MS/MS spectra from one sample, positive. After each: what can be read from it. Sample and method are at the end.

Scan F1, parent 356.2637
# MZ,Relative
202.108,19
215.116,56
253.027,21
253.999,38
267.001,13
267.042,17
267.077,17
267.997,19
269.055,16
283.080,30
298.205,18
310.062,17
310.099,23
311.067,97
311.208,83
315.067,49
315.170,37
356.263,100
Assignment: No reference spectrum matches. No formula scored well. Losses from the precursor: C2H7N to 311.208. RT = 12.7 min

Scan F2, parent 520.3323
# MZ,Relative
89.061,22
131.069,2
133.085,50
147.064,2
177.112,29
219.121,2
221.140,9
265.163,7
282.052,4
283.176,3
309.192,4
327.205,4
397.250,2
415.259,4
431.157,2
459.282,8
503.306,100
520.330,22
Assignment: [M+NH4]+ of C22H46O12, probably undecaethylene glycol, OCCOCCOCCOCCOCCOCCOCCOCCOCCOCCOCCO. Class: Organooxygen compounds. Estimated probability 0.84. RT = 12.8 min.
Possible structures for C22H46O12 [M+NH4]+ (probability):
  undecaethylene glycol, OCCOCCOCCOCCOCCOCCOCCOCCOCCOCCOCCO, p=84%
  not listed, p=16%
Fragment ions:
  89.061: C4H9O2+
  133.085: C6H13O3+
  177.112: C8H17O4+
  221.140: C10H21O5+
  265.163: C12H25O6+
  327.205: C14H31O8+
  459.282: C20H43O11+ loss of C2H7NO
  503.306: C22H47O12+ loss of NH3
  520.330: C22H50NO12+ (precursor)

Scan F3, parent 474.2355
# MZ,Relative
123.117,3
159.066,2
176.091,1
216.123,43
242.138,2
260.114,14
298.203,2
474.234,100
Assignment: Best ion formula, uncertain: C22H36NO10+. Estimated probability 0.50. RT = 12.8 min.
Fragment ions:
  123.117: C9H15+
  159.066: C7H11O4+
  216.123: C10H18NO4+
  242.138: C12H20NO4+
  260.114: C11H18NO6+
  474.234: C22H36NO10+ (precursor)

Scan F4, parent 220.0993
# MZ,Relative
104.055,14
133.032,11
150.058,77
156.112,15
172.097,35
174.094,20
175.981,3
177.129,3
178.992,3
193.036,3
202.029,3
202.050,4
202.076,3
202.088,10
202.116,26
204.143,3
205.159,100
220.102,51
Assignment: Ion formula C9H18NO3S+; adduct and structure open. Class: Carboxylic acids and derivatives. Estimated probability 1.00. RT = 12.9 min.
Fragment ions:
  104.055: C4H10NS+
  133.032: C5H9O2S+ loss of C4H9NO
  150.058: C5H12NO2S+ loss of C4H6O
  172.097: C8H14NO3+ loss of CH4S
  174.094: C8H16NOS+ loss of CH2O2
  202.088: C9H16NO2S+ loss of H2O
  220.102: C9H18NO3S+ (precursor)

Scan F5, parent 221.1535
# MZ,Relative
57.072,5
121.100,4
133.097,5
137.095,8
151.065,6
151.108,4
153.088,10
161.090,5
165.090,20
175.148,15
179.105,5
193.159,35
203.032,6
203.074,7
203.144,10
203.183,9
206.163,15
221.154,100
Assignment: Likely formula C14H20O2 ([M+H]+, ion C14H21O2+). A better scan would help confirm this. Estimated probability 0.81. RT = 12.9 min.
Possible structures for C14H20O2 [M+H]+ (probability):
  2,6-Di-tert-butyl-1,4-benzoquinone, CC(C)(C)C1=CC(=O)C=C(C(C)(C)C)C1=O, p=24%
  3,5-Di-tert-butyl-o-benzoquinone, CC(C)(C)C1=CC(=O)C(=O)C(C(C)(C)C)=C1, p=8%
  CC(C)(C)C1=CC(=O)C(C(C)(C)C)=CC1=O, p=5%
  not listed, p=63%
Fragment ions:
  121.100: C9H13+
  137.095: C9H13O+ loss of C5H8O
  165.090: C10H13O2+ loss of C4H8
  175.148: C13H19+ loss of CH2O2
  193.159: C13H21O+ loss of CO
  203.144: C14H19O+ loss of H2O
  221.154: C14H21O2+ (precursor)

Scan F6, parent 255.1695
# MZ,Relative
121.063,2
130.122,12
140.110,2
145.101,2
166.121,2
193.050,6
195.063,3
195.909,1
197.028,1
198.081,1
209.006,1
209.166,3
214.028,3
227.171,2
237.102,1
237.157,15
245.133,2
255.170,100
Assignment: Ion formula C13H23N2O3+; adduct and structure open. A better scan would help confirm this. RT = 12.9 min

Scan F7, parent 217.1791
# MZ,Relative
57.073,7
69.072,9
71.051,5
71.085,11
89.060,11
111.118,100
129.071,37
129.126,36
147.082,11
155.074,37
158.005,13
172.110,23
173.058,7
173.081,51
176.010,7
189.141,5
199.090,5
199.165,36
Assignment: Likely formula C12H24O3 ([M+H]+, ion C12H25O3+). RT = 12.9 min

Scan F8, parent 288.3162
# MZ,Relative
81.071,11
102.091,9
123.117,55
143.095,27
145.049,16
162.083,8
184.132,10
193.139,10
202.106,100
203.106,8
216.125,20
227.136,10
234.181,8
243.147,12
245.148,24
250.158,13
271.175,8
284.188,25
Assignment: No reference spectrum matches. No formula scored well. By mass alone: 81.071 C6H9+. RT = 12.9 min

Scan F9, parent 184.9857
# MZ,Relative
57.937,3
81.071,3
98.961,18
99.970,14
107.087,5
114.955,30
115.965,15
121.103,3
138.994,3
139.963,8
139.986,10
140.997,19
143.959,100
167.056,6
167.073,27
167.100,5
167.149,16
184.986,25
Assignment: Likely inorganic or metal-containing ion. Estimated probability 0.80. RT = 12.9 min

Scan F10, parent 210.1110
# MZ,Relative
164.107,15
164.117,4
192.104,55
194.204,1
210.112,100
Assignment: Ion formula C9H17NNaO3+; adduct and structure open. This ion alone may not settle the call. RT = 12.9 min

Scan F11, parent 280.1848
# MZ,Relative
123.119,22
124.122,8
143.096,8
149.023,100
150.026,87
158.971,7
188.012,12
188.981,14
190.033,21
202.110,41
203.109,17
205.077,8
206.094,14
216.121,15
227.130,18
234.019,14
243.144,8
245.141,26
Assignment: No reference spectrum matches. No formula scored well. By mass alone: 123.119 C9H15+. RT = 13.0 min

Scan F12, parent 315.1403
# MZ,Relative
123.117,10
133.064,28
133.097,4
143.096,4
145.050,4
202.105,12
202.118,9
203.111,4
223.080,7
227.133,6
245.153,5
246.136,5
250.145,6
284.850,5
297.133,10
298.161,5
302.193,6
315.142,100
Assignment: Best ion formula, uncertain: C15H23O7+. A better scan would help confirm this. RT = 13.0 min

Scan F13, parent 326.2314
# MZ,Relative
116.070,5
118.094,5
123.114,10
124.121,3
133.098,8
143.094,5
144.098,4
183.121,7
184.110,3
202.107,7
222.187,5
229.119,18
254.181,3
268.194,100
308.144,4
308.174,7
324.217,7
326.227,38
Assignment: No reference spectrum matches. Formula candidates: C18H32NO4+, score 0.48. By mass alone: 116.070 C5H10NO2+. RT = 13.0 min

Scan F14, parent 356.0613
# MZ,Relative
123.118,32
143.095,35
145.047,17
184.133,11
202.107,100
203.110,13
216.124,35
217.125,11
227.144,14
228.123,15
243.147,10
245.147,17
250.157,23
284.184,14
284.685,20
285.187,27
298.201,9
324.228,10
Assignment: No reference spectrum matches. Formula candidates: C15H18NO5S2+, score 0.17. By mass alone: 123.118 C9H15+. RT = 13.0 min

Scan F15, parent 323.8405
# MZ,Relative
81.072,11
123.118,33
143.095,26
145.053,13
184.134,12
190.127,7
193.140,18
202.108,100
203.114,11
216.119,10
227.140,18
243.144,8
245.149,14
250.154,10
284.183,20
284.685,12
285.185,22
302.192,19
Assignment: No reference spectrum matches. No formula scored well. By mass alone: 123.118 C9H15+, 81.072 C6H9+. RT = 13.0 min

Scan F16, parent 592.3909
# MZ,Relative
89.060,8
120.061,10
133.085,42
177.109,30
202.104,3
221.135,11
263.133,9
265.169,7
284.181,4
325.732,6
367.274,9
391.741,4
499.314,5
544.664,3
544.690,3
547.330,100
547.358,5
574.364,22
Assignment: Tentatively OCCOCCOCCOCCOCCOCCCCOCCOCCOCCOCCOCCOCCO (C26H54O13, [M+NH4]+). A better scan would help confirm this. Estimated probability 0.50. RT = 13.0 min.
Possible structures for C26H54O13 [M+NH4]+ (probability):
  OCCOCCOCCOCCOCCOCCCCOCCOCCOCCOCCOCCOCCO, p=50%
  not listed, p=50%
Fragment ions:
  89.060: C4H9O2+
  133.085: C6H13O3+
  221.135: C17H17+
  499.314: C23H47O11+ loss of C3H11NO2
  547.330: C24H51O13+ loss of C2H7N

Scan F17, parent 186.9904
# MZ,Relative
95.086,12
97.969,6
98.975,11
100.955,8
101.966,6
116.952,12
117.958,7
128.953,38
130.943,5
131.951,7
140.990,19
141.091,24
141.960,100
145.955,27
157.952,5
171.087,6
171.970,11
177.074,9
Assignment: Likely inorganic or metal-containing ion. Estimated probability 0.80. RT = 13.0 min

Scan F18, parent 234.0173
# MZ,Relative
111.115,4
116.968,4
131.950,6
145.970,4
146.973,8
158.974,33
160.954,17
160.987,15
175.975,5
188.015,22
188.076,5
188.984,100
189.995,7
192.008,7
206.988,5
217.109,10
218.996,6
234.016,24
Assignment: Likely inorganic or metal-containing ion. Estimated probability 0.80. RT = 13.0 min

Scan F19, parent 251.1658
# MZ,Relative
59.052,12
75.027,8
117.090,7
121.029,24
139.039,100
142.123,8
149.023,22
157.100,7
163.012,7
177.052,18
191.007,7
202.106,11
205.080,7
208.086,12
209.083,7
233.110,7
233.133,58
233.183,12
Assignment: Best ion formula, uncertain: C15H23O3+. RT = 13.0 min

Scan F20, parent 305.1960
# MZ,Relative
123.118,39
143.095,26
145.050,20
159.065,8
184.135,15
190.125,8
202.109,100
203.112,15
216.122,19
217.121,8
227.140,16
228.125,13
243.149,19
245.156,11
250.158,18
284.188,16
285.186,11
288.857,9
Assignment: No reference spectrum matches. Formula candidates: C16H25N4O2+, score 0.08. By mass alone: 123.118 C9H15+. RT = 13.0 min

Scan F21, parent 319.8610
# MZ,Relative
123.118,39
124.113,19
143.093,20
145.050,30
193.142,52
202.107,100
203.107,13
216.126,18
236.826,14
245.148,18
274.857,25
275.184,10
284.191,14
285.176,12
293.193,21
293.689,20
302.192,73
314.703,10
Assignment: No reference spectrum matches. No formula scored well. RT = 13.0 min

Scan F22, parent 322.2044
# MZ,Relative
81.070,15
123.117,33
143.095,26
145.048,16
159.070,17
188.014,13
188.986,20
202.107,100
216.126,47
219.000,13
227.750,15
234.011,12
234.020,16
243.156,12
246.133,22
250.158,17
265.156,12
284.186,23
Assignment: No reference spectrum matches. Formula candidates: C15H32NO4S+, score 0.11. By mass alone: 123.117 C9H15+. RT = 13.0 min

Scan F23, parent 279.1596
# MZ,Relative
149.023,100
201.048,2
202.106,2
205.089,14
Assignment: Likely formula C16H22O4 ([M+H]+, ion C16H23O4+). Class: Benzene and substituted derivatives. Estimated probability 0.97. RT = 13.1 min.
Possible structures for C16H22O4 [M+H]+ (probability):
  Dibutyl phthalate, CCCCOC(=O)c1ccccc1C(=O)OCCCC, p=30%
  Diisobutyl phthalate, CC(C)COC(=O)c1ccccc1C(=O)OCC(C)C, p=6%
  not listed, p=64%
Fragment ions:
  149.023: C8H5O3+

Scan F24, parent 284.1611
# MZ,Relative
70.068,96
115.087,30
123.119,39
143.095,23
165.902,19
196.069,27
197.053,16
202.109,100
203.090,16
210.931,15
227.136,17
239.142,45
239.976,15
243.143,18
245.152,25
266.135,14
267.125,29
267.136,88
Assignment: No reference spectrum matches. No formula scored well. Losses from the precursor: NH3 to 267.136, CH3NO to 239.142. By mass alone: 115.087 C5H11N2O+. RT = 13.1 min

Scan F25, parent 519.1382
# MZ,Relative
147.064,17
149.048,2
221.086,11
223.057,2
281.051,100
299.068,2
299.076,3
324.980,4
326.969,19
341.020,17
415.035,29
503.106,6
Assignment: Likely siloxane background ion. Estimated probability 0.95. RT = 13.1 min

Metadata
Instrument: TripleTOF 5600
Preparation in this study: Cell-free supernatant lyophilized, extracted with cold acetone, resuspended in water:acetonitrile 95:5. Phenyl-Hexyl nanoLC, TripleTOF 5600+ ESI positive, data-dependent acquisition.
Method: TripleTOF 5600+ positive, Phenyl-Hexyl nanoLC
Run type: pooled QC
Data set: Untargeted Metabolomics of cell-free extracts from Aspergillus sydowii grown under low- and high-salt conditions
